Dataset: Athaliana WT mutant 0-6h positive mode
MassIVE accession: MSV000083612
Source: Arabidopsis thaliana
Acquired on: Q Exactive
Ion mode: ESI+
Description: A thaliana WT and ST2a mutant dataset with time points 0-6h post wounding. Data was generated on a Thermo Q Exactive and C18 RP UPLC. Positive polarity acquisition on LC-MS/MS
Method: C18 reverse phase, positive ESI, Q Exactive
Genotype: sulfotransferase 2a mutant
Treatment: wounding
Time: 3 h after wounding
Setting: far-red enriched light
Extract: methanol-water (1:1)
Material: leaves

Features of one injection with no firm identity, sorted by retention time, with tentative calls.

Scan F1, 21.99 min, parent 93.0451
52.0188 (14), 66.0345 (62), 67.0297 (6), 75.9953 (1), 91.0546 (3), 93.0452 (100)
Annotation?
Ion C5H5N2+, likely [M+H]+ of C5H4N2; structure open.
Fragment ions: 93.0452: precursor | 67.0297: C3H3N2+ | 66.0345: C4H4N+ | 52.0188: C3H2N+

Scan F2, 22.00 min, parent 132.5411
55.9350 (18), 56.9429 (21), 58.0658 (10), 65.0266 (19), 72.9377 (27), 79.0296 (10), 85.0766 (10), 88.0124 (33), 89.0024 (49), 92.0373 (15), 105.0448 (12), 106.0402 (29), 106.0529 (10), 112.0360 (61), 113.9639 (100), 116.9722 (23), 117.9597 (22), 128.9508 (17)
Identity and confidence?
No annotation.

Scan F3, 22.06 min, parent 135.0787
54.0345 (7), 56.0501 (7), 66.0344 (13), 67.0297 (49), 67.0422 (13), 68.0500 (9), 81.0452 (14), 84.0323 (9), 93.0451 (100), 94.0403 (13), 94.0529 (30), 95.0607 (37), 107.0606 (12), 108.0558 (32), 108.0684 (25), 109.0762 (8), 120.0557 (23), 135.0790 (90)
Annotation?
Losses from the precursor: HCN to 108.0684. By mass alone: 120.0557 C6H6N3+, 108.0558 C5H6N3+, 107.0606 C6H7N2+, 95.0607 C5H7N2+, 94.0403 C4H4N3+, 93.0451 C5H5N2+, 81.0452 C4H5N2+, 68.0500 C4H6N+, 67.0297 C3H3N2+, 66.0344 C4H4N+, 56.0501 C3H6N+.

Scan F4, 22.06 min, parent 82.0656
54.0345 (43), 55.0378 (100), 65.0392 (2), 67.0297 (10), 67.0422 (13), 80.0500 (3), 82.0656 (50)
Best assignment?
Ion C5H8N+, likely [M+H]+ of C5H7N; structure open.

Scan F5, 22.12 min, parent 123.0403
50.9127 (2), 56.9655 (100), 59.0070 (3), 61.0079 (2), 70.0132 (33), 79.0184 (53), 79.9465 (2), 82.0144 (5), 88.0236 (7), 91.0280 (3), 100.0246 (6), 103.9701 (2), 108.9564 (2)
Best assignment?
Likely magnesium adduct ion: MgC4H7N2O+.

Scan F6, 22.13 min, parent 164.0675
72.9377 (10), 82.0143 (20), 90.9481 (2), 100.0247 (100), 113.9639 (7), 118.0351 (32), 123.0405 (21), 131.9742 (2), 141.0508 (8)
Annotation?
Likely magnesium adduct ion: MgC6H10N3O+.

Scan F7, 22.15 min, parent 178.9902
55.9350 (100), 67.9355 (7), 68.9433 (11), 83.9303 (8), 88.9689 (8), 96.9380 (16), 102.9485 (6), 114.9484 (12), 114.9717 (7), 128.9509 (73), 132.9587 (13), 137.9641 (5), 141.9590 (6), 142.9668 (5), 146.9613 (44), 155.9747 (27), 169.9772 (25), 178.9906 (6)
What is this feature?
Likely inorganic or metal-containing ion.

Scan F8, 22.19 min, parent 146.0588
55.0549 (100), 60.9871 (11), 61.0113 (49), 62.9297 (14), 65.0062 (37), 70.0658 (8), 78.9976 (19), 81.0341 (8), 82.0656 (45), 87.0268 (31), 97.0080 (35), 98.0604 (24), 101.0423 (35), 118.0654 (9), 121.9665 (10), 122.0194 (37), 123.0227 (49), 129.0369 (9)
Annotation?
By mass alone: 118.0654 C8H8N+, 98.0604 C5H8NO+, 82.0656 C5H8N+, 81.0341 C5H5O+, 70.0658 C4H8N+, 55.0549 C4H7+.

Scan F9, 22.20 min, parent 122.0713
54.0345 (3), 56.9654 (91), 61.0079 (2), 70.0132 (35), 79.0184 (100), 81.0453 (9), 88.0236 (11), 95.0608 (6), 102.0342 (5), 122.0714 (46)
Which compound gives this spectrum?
Ion formula C6H8N3+; adduct and structure open. Possibly formed in the source. Much of the strong signal is not assigned to this ion.

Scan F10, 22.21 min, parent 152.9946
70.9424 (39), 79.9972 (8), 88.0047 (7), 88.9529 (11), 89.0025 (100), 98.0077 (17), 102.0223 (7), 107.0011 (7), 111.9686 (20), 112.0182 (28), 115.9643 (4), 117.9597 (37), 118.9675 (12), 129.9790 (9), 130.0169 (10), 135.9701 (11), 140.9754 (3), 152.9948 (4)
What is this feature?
Likely inorganic or metal-containing ion. A better scan would help confirm this.

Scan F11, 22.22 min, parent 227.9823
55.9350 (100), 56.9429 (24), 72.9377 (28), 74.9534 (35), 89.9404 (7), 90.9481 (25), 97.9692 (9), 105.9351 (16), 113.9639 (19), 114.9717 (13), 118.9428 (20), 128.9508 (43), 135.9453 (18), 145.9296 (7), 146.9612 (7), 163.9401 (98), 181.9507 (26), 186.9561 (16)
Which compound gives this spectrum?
Likely inorganic or metal-containing ion.

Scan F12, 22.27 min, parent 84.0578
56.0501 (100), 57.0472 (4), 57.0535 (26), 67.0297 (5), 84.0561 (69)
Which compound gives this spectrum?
Ion C3H6N3+, likely [M+H]+ of C3H5N3; structure open.

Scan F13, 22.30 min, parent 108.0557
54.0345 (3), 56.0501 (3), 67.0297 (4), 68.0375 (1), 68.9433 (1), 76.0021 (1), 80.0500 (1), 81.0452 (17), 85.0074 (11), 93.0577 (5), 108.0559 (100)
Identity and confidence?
Best ion formula, uncertain: C5H6N3+.
Fragment ions: 108.0559: precursor | 81.0452: C4H5N2+ | 67.0297: C3H3N2+ | 54.0345: C3H4N+
Candidates for C5H5N3 [M+H]+, with the chance of each: 5% 1-Methyl-1H-imidazole-4-carbonitrile, Cn1cnc(C#N)c1 | 4% 1-methylimidazole-2-carbonitrile, Cn1ccnc1C#N | 3% 3-methylimidazole-4-carbonitrile, Cn1cncc1C#N | 88% none of these

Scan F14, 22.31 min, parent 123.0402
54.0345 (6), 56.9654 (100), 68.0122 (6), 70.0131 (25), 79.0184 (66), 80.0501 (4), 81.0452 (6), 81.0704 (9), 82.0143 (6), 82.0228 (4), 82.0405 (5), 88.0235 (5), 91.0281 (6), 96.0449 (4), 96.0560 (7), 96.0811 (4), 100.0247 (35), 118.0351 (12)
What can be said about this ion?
Likely magnesium adduct ion: MgC4H7N2O+. A better scan would help confirm this.

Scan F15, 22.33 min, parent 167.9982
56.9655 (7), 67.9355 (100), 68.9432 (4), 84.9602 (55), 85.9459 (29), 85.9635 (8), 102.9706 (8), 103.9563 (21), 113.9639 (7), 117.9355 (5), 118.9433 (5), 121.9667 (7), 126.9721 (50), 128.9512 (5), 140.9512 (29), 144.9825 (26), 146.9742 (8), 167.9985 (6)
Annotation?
Likely inorganic or metal-containing ion.
